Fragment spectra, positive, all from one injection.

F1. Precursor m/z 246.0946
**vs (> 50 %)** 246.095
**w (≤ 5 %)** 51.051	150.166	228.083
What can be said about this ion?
Ion formula C8H17NNaO6+; adduct and structure open. This scan alone may not settle the call. RT 453 s. CE 57.

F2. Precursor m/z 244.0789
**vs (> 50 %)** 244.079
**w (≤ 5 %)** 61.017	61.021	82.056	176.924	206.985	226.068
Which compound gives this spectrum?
Ion formula probably C8H15NNaO6+. This scan alone may not settle the call. RT 454 s. CE 57.

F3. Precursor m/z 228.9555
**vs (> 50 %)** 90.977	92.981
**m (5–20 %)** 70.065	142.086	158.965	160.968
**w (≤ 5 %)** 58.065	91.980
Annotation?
Likely inorganic or metal-containing ion. (p = 0.80). RT 459 s. CE 57.

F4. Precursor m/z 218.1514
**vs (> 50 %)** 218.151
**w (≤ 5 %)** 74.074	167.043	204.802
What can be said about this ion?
Ion formula C12H21NNaO+; adduct and structure open. This ion alone may not settle the call. RT 458 s. CE 57.

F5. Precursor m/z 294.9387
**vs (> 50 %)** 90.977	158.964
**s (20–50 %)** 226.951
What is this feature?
Likely inorganic or metal-containing ion. (p = 0.80). RT 461 s. CE 57.

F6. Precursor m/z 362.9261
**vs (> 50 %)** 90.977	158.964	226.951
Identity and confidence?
Likely inorganic or metal-containing ion. (p = 0.80). RT 459 s. CE 57.

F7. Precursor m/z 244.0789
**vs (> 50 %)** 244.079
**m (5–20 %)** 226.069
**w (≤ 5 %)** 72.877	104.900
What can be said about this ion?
Ion formula probably C8H15NNaO6+. (p = 0.84). RT 458 s. CE 57.
Peaks: 244.079 precursor | 226.069 C8H13NNaO5+ (loss of H2O)

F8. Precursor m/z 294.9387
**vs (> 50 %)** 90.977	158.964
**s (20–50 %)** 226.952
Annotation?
Likely inorganic or metal-containing ion. (p = 0.80). RT 456 s. CE 57.

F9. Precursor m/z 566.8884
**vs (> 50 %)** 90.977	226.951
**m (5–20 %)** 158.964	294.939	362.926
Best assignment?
Likely inorganic or metal-containing ion. (p = 0.80). RT 457 s. CE 57.

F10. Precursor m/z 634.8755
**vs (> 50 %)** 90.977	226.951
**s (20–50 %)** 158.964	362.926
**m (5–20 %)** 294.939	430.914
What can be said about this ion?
Likely inorganic or metal-containing ion. (p = 0.80). RT 457 s. CE 57.

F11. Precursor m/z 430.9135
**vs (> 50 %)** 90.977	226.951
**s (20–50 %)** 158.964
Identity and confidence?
Likely inorganic or metal-containing ion. (p = 0.80). RT 456 s. CE 57.

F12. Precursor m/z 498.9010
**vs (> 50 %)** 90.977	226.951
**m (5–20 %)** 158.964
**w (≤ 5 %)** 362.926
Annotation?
Likely inorganic or metal-containing ion. (p = 0.80). RT 457 s. CE 57.

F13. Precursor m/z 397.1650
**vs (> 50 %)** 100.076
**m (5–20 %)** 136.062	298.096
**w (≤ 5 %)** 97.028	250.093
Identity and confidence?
[M]+ of C16H25N6O4S, probably CC(=O)NCCC[S+](C)CC1OC(n2cnc3c(N)ncnc32)C(O)C1O. Class: 5'-deoxyribonucleosides. (p = 0.76). RT 457 s. CE 57.
Ranked candidates for C16H25N6O4S [M]+: CC(=O)NCCC[S+](C)CC1OC(n2cnc3c(N)ncnc32)C(O)C1O: 0.76 | none of these: 0.24
Peaks: 298.096 C11H16N5O3S+ (loss of C5H9NO) | 250.093 C10H12N5O3+ from *CC1OC(n2cnc3c(N)ncnc32)C(O)C1O | 136.062 C5H6N5+ protonated adenine | 100.076 C5H10NO+ from *CCCNC(C)=O | 97.028 C5H5O2+

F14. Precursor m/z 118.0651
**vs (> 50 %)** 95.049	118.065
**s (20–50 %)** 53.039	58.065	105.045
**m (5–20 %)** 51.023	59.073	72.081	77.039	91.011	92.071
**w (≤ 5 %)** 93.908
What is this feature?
Ion formula C8H8N+; adduct and structure open. RT 457 s. CE 57.

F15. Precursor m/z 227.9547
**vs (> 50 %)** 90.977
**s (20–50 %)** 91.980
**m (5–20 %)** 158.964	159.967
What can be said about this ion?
Likely inorganic or metal-containing ion. (p = 0.80). RT 457 s. CE 57.

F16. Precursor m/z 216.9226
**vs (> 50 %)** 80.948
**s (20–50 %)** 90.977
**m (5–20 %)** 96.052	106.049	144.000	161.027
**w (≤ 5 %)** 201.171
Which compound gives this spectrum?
Likely inorganic or metal-containing ion. (p = 0.80). RT 454 s. CE 57.

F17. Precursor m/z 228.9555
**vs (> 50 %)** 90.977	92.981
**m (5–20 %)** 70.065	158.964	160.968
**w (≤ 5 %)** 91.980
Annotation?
Likely inorganic or metal-containing ion. (p = 0.80). RT 455 s. CE 57.

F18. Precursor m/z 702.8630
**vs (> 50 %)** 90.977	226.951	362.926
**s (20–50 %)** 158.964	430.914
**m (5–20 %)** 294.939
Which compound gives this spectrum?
Probably not a sample metabolite as such: salt cluster ion, C10H10O20Na11+. (p = 0.89). RT 458 s. CE 57.

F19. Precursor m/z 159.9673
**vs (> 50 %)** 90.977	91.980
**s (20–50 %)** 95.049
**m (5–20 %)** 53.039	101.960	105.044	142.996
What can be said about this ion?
Formula: undetermined. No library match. RT 456 s. CE 57.

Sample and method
Source: Homo sapiens; Rickettsia parkeri
Instrument: Thermo Q Exactive HF hybrid Orbitrap
Strain: A549
Material: A549 cells
Treatment: Rickettsia parkeri infection
Time: 4 days
Sample: genotype: Rickettsia parkeri & human
Project: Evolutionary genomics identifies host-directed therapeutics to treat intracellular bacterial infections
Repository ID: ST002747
